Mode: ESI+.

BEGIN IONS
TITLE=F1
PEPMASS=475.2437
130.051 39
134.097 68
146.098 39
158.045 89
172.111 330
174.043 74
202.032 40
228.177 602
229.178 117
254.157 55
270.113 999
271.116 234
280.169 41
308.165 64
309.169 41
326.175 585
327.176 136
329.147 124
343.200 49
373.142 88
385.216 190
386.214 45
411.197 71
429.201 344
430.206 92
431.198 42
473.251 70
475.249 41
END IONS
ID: Precursor loses C2H6O to 429.201. By mass alone: 158.045 C6H8NO4+, 134.097 C9H12N+. Observed at 6.1 min.

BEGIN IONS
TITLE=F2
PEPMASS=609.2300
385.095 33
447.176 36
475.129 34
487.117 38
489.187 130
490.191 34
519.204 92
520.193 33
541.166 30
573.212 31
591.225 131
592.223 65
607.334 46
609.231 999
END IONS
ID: Precursor loses C6H10O5 to 447.176. Ion formula probably C31H38NaO11+. Observed at 6.1 min.

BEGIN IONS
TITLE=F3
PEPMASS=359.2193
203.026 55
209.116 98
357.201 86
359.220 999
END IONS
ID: Composition C20H32NaO4+; not identified further. Observed at 6.3 min.

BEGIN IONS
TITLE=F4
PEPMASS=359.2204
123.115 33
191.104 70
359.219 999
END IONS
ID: Ion formula probably C20H32NaO4+. Another ion of the same compound would help confirm this. Confidence 0.57. Observed at 6.9 min.

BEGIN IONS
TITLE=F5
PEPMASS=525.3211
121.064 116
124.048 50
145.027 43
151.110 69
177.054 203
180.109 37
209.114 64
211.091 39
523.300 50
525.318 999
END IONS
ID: Ion formula probably C30H46NaO6+. A better scan would help confirm this. Confidence 0.76. Observed at 7.8 min.

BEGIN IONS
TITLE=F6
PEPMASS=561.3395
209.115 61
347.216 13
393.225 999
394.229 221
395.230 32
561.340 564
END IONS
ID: C30H50NaO8+; most likely C30H50O8 as [M+Na]+. No structure assigned. A better scan would help confirm this. Confidence 0.86. Observed at 8.0 min.

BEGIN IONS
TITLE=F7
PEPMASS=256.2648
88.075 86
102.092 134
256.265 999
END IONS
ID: C16H34NO+; most likely C16H33NO as [M+H]+. No structure assigned. A better scan would help confirm this. Confidence 0.84. Observed at 8.3 min.
Ranked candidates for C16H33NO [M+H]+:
- Palmitamide, CCCCCCCCCCCCCCCC(N)=O (0.26)
- N-tetradecylacetamide, CCCCCCCCCCCCCCNC(C)=O (0.04)
- other (0.70)

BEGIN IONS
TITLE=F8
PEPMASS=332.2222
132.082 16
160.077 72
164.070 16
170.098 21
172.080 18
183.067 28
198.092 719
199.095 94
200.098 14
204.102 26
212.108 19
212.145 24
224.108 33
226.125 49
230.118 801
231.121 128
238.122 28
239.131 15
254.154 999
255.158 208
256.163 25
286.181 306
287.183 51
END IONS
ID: Precursor loses C2H6O to 286.181. Formula candidates: C20H30NO3+, score 0.46. Observed at 8.4 min.

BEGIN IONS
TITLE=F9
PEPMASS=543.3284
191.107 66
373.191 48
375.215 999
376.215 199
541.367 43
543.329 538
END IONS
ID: Ion formula probably C30H48NaO7+. Likely class: Prenol lipids. A better scan would help confirm this. Confidence 0.89. Observed at 8.8 min.

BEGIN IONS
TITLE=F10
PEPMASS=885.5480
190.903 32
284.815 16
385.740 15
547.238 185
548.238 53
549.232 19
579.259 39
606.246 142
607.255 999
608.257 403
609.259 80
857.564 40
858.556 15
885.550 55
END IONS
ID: C55H73N4O6+; most likely C55H72N4O6 as [M+H]+. No structure assigned. Likely class: Tetrapyrroles and derivatives. Confidence 0.89. Observed at 10.4 min.
Ranked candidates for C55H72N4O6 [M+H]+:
- C=CC1=C(C)C2=NC1=CC1=NC(=C(CC)C1=CO)C=c1[nH]c3c(c1C)C(=O)C(C(=O)OC)C=3C1=NC(=C2)C(C)C1CCC(=O)OCC=C(C)CCCC(C)CCCC(C)CCCC(C)C (0.30)
- C=CC1=C(C)C2=NC1=CC1=NC(=CC3=NC4=C(C5=NC(=C2)C(C)C5CCC(=O)OCC=C(C)CCCC(C)CCCC(C)CCCC(C)C)C(O)(C(=O)OC)C(=O)C4=C3C)C(CC)=C1C (0.07)
- C=CC1=C2C=C3N=C(C=c4[nH]c5c(c4C)C(=O)C(C(=O)OC)C=5C4=NC(=CC(=N2)C1=CO)C(C)C4CCC(=O)OCC=C(C)CCCC(C)CCCC(C)CCCC(C)C)C(CC)=C3C (0.04)
- other (0.59)

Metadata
Source given for the study: food metagenome
Acquired on: maXis
Sample: setting: solid material, frozen; food category: food_source_plant; material: Tea_herbal; method: C18 reverse phase UHPLC, ESI positive, Bruker maXis impact HD; extract: ethanol-water (19:1)
Study: GFOP - Food - Beverage - Data set 1
Tags: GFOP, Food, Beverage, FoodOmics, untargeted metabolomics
